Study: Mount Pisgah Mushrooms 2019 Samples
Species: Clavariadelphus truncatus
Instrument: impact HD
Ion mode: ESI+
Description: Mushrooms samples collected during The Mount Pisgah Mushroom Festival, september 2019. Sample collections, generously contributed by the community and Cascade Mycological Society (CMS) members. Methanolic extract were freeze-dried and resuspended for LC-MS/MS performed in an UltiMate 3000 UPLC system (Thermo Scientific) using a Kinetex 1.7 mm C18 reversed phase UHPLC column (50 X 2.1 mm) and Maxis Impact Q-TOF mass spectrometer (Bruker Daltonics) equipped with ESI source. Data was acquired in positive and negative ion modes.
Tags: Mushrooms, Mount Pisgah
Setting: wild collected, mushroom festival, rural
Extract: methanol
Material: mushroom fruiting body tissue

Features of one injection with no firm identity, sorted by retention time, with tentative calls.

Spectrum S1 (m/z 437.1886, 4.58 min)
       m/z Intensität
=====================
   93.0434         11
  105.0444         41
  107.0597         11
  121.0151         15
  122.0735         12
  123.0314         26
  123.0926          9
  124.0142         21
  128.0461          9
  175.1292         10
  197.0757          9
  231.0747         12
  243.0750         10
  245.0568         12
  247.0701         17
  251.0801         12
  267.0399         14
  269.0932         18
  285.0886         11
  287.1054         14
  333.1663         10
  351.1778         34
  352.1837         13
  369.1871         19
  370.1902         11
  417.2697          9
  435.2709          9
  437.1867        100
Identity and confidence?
Fragments with one fitting formula: 107.0597 C6H7N2+, 105.0444 C6H5N2+.

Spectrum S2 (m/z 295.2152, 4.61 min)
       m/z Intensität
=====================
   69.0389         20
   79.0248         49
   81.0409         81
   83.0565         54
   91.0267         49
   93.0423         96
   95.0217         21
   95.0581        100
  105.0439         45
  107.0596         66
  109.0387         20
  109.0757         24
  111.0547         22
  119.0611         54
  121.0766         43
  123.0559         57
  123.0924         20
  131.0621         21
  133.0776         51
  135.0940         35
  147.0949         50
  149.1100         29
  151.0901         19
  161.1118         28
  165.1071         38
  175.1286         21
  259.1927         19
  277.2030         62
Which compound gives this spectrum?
Neutral losses: H2O to 277.2030, 2 H2O to 259.1927. Fragments with one fitting formula: 123.0924 C7H11N2+, 109.0757 C6H9N2+, 107.0596 C6H7N2+, 105.0439 C6H5N2+.

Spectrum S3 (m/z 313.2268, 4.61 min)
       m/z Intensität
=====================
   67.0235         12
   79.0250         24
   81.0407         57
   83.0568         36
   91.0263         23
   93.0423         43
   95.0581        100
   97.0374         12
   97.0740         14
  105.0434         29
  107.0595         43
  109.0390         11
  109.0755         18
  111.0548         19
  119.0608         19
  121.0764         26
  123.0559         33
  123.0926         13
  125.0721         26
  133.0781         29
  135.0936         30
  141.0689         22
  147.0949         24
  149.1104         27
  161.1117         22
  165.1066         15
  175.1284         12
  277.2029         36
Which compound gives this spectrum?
Fragments with one fitting formula: 121.0764 C7H9N2+, 119.0608 C7H7N2+, 111.0548 C5H7N2O+, 109.0755 C6H9N2+, 109.0390 C5H5N2O+.

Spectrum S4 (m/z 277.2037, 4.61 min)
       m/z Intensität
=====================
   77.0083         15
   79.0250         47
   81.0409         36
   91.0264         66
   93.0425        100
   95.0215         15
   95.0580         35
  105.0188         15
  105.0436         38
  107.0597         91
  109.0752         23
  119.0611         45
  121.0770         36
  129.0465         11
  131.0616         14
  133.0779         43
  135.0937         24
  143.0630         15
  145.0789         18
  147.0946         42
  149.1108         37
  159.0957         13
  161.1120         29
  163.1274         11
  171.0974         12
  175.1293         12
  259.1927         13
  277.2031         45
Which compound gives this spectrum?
Neutral losses: H2O to 259.1927.

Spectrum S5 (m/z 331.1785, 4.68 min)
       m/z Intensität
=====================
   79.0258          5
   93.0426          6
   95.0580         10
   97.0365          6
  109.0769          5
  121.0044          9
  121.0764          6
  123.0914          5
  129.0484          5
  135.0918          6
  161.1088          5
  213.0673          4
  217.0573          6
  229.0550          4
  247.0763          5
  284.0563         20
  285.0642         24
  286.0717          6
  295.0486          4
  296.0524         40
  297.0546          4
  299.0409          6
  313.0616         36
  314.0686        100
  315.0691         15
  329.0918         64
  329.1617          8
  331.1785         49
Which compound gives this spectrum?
Fragments with one fitting formula: 135.0918 C8H11N2+, 123.0914 C7H11N2+, 121.0764 C7H9N2+.

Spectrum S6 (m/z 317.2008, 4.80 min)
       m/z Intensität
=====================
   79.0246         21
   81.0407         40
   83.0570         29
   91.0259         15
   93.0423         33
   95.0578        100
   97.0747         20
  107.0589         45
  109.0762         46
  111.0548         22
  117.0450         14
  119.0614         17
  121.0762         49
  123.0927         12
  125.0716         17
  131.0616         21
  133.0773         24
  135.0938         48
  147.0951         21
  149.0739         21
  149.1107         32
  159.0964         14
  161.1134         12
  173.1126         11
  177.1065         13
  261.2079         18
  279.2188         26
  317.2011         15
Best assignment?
Fragments with one fitting formula: 125.0716 C6H9N2O+, 121.0762 C7H9N2+, 117.0450 C7H5N2+, 111.0548 C5H7N2O+, 109.0762 C6H9N2+.

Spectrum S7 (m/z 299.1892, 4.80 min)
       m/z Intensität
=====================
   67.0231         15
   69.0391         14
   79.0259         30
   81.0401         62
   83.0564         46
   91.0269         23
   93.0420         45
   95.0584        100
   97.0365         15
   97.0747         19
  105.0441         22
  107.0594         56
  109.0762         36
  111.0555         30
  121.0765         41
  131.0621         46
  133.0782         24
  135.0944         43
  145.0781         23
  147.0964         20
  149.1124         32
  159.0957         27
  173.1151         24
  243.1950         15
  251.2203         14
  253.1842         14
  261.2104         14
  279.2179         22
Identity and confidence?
Neutral losses: CH2O2 to 253.1842. Fragments with one fitting formula: 121.0765 C7H9N2+, 111.0555 C5H7N2O+, 109.0762 C6H9N2+.

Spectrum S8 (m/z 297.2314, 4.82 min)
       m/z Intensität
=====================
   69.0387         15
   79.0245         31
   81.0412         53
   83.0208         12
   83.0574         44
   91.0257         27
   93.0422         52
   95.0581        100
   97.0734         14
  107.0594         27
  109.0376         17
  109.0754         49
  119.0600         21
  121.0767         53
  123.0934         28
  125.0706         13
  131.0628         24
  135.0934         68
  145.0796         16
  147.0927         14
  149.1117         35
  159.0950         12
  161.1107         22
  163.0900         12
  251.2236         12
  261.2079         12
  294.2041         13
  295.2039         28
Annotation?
Fragments with one fitting formula: 119.0600 C7H7N2+, 109.0754 C6H9N2+.

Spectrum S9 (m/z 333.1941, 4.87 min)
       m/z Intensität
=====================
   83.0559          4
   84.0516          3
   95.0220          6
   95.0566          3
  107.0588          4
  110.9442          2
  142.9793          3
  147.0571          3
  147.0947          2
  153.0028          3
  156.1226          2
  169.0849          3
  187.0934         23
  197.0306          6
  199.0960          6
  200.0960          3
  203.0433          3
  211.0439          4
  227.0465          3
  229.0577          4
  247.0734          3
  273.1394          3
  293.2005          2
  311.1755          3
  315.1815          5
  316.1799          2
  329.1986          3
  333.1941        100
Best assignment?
Ion formula probably C17H25N4O3+. A better scan would help confirm this.

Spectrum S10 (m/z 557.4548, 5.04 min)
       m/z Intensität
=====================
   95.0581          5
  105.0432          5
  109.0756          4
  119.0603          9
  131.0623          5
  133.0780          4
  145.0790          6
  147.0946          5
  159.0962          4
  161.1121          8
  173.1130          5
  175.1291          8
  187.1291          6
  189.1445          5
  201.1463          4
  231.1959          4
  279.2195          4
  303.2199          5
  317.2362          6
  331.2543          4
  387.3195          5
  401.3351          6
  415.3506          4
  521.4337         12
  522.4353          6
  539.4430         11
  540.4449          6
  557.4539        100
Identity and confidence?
Neutral losses: H2O to 539.4430, 2 H2O to 521.4337. Fragments with one fitting formula: 119.0603 C7H7N2+, 109.0756 C6H9N2+.

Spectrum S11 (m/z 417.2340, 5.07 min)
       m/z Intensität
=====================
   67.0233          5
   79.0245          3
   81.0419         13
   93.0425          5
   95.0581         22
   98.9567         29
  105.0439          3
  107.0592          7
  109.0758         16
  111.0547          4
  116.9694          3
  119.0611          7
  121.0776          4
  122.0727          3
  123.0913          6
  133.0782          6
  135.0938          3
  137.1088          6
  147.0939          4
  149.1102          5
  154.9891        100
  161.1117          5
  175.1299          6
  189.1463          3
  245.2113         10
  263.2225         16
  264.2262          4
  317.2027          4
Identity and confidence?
Fragments with one fitting formula: 123.0913 C7H11N2+, 109.0758 C6H9N2+.

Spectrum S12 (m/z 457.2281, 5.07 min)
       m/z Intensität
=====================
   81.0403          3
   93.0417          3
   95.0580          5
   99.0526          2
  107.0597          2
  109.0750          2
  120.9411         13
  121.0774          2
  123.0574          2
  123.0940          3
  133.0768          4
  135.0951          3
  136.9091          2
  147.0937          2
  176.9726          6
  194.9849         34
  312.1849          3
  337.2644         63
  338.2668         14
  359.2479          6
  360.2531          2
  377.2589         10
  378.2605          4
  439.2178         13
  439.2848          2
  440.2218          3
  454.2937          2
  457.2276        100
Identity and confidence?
Neutral losses: H2O to 439.2178, HPO3 to 377.2589.

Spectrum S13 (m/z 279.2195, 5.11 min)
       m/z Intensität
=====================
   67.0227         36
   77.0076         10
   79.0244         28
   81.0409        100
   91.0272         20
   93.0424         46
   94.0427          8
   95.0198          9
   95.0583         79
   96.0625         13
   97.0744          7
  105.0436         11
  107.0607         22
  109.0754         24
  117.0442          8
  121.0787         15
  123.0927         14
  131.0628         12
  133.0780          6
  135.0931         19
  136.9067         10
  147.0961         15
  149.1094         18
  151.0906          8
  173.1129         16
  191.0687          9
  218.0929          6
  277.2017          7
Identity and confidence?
Fragments with one fitting formula: 107.0607 C6H7N2+.

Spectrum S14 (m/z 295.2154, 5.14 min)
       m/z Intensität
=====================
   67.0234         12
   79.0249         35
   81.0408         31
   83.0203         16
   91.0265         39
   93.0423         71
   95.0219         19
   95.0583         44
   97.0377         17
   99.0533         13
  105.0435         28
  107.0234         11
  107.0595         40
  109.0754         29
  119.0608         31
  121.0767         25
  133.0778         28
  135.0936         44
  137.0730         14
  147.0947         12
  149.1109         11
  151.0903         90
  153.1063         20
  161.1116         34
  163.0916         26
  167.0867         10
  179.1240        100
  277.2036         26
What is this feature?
Neutral losses: H2O to 277.2036. Fragments with one fitting formula: 119.0608 C7H7N2+, 109.0754 C6H9N2+, 107.0595 C6H7N2+.

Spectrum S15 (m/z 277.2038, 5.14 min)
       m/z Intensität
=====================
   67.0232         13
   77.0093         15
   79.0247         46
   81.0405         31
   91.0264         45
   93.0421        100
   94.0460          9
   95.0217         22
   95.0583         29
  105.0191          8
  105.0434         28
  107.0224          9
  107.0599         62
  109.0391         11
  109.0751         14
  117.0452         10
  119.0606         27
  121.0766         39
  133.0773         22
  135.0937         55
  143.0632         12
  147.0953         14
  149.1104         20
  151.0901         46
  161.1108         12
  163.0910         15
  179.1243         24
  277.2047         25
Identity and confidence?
Fragments with one fitting formula: 119.0606 C7H7N2+, 117.0452 C7H5N2+, 107.0599 C6H7N2+, 105.0191 C3H5O4+.

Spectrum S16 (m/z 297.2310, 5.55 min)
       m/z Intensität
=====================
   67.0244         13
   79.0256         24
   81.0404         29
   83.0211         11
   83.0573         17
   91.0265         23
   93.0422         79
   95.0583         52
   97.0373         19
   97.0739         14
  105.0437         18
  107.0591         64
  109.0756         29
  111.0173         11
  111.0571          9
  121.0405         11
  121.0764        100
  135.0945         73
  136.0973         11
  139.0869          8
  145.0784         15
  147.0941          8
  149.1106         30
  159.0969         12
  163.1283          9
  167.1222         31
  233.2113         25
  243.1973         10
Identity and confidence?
Fragments with one fitting formula: 121.0764 C7H9N2+, 109.0756 C6H9N2+.

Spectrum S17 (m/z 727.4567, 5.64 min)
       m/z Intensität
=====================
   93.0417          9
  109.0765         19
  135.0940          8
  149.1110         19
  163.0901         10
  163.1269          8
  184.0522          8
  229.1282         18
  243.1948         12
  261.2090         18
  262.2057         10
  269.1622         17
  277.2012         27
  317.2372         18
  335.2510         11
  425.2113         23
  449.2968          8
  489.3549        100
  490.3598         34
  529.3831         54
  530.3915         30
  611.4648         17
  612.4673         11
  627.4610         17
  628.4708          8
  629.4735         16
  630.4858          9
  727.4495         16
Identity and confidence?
Fragments with one fitting formula: 109.0765 C6H9N2+.

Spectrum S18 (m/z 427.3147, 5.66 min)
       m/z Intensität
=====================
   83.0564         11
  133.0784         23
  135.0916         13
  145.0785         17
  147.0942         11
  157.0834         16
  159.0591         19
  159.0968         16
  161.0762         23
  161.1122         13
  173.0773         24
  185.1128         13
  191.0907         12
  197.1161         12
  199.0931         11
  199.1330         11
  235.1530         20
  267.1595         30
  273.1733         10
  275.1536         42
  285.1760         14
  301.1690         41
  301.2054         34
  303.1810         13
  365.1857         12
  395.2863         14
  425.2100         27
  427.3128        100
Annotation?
Neutral losses: CH4O to 395.2863. Fragments with one fitting formula: 135.0916 C8H11N2+.

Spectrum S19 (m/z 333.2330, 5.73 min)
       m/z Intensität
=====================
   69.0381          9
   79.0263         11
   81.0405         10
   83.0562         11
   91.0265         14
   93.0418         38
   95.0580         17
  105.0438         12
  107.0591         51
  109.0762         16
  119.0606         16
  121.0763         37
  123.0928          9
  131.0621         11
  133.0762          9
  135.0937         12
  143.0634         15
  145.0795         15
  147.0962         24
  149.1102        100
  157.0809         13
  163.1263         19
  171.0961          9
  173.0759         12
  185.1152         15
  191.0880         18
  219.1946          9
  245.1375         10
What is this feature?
Fragments with one fitting formula: 133.0762 C8H9N2+, 121.0763 C7H9N2+, 119.0606 C7H7N2+, 109.0762 C6H9N2+.
